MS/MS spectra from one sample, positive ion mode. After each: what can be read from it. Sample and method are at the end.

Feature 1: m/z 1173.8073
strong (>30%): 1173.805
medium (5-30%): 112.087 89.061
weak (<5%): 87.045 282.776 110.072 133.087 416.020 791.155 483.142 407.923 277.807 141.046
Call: Ion C58H118NaO21+, likely [M+Na]+ of C58H118O21; structure open. Another ion of the same compound would help confirm this. Retention time: 373 s.
Assigned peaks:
- 1173.805 C58H118NaO21+ precursor
- 133.087 C6H13O3+
- 89.061 C4H9O2+
- 87.045 C4H7O2+

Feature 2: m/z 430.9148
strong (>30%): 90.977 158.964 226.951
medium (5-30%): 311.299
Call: Probably not a sample metabolite as such: salt cluster ion, C6H6O12Na7+. Retention time: 443 s.

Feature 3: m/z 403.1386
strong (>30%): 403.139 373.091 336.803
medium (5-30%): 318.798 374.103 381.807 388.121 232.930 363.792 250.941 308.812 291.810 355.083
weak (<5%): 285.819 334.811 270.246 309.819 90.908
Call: Ion C21H23O8+, likely [M+H]+ of C21H22O8; structure open. Retention time: 476 s.

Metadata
Sample origin: Homo sapiens
MS platform: Q Exactive
Study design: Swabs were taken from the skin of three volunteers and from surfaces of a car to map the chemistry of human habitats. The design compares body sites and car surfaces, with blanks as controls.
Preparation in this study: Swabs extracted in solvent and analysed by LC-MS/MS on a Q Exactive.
Area: right
Material: skin swab
Data set: MS Group 3 through 3
